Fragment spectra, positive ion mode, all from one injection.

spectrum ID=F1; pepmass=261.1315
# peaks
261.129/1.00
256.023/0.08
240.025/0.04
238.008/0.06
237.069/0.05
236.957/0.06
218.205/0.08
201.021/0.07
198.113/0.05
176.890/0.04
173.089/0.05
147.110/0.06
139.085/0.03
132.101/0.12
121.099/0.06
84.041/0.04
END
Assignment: Best ion formula, uncertain: C10H22NaO6+. Another ion of the same compound would help confirm this. Retention 99 s.

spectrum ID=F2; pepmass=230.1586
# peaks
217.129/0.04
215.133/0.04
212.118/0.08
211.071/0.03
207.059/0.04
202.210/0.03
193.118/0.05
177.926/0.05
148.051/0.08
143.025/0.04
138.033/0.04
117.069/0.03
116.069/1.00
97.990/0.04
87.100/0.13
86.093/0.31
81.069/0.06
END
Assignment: Best ion formula, uncertain: C11H21N2O3+. What was isolated is the M+1 isotope of that ion. Retention 107 s.

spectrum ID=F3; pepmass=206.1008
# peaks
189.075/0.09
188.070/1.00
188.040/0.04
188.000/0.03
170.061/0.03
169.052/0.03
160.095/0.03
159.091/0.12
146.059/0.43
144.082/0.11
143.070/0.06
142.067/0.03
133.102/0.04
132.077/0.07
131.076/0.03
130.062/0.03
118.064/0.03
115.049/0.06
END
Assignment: No confident formula. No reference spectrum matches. Retention 82 s.

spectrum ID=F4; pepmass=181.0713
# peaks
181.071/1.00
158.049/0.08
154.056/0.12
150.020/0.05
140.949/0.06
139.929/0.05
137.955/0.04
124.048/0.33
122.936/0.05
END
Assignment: Best ion formula, uncertain: C7H9N4O2+. This scan alone may not settle the call. Retention 88 s.

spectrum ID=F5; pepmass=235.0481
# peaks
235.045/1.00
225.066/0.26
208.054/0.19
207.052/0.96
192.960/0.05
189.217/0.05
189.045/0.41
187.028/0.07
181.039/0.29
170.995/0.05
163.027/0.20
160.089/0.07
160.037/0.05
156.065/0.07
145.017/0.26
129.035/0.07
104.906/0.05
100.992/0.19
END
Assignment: Likely metal adduct ion. Confidence 0.86. Retention 31 s.

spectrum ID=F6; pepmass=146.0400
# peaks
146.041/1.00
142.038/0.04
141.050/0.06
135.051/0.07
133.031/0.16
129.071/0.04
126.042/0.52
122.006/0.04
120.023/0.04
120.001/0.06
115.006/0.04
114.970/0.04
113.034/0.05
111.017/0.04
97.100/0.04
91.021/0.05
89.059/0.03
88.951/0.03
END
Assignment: No confident formula. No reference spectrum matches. Retention 107 s.

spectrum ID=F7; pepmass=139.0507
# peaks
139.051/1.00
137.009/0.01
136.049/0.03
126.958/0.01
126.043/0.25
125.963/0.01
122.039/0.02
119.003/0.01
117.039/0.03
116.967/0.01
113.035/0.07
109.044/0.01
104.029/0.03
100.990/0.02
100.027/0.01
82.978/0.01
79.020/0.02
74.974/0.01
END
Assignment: Best ion formula, uncertain: C6H7N2O2+. This scan alone may not settle the call. Confidence 0.69. Retention 105 s.
Peak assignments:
- 139.051 = C6H7N2O2+ (precursor)
- 126.043 = C5H6N2O2+•
- 113.035 = C4H5N2O2+ (loss of C2H2)

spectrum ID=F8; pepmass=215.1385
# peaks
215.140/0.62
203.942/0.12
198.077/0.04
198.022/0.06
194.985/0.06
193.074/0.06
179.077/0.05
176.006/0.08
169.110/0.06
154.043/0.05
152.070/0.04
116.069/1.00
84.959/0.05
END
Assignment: Composition C10H19N2O3+; not identified further. This scan alone may not settle the call. Much of the strong signal is not assigned to this ion. Retention 39 s.

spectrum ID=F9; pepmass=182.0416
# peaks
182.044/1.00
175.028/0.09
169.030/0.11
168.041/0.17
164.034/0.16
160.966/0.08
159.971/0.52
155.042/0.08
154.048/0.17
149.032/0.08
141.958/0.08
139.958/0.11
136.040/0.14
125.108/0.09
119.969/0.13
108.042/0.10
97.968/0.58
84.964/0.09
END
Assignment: Losses from the precursor: C2H2O3 to 108.042. No confident formula. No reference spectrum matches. Retention 41 s.

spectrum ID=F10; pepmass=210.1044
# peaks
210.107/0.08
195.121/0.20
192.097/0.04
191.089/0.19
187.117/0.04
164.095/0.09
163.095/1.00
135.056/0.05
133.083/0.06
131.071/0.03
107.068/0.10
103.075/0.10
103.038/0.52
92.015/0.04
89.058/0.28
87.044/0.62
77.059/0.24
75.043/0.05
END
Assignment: No confident formula. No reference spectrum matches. Retention 51 s.

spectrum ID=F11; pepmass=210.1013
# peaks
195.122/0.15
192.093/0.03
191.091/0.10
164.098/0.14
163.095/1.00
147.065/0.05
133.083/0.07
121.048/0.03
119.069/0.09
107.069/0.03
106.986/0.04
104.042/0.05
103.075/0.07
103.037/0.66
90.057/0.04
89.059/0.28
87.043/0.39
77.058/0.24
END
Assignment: Low-mass fragments fit 87.043 C4H7O2+. No confident formula. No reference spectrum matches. Retention 52 s.

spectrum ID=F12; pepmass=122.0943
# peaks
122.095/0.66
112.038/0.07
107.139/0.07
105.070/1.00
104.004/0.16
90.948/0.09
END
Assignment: Low-mass fragments fit 105.070 C8H9+. No confident formula. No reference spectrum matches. Retention 61 s.

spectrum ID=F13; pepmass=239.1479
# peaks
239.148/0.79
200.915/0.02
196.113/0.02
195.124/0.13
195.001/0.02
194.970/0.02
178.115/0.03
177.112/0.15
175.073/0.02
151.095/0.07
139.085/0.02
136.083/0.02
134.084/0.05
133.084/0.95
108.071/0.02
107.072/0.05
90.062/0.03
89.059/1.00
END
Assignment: [M+H]+ of C10H22O6, probably pentaethylene glycol, OCCOCCOCCOCCOCCO. This scan alone may not settle the call. Confidence 0.84. Retention 102 s.
Peak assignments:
- 239.148 = C10H23O6+ (precursor)
- 195.124 = C8H19O5+ (loss of C2H4O)
- 89.059 = C4H9O2+ (loss of C6H14O4)
Candidates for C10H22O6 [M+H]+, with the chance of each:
- pentaethylene glycol, OCCOCCOCCOCCOCCO 0.84
- something else 0.16

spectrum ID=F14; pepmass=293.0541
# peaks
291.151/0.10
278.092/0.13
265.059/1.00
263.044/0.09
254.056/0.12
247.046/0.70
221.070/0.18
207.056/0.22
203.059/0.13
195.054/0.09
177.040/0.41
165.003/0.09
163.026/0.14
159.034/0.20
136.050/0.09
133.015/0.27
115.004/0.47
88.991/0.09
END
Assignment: Best ion formula, uncertain: C16H9N2O4+. This scan alone may not settle the call. Retention 53 s.

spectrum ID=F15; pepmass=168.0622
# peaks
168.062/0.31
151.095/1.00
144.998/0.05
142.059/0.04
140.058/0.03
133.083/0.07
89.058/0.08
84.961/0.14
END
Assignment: Best ion formula, uncertain: C6H11NNaO3+. Another ion of the same compound would help confirm this. Much of the strong signal is not assigned to this ion. Retention 33 s.

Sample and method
Organism: Homo sapiens
Acquired on: maXis
Study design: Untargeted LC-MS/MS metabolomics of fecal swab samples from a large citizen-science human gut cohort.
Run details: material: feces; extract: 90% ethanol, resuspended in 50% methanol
Project: AmericanGut3K dataset
MassIVE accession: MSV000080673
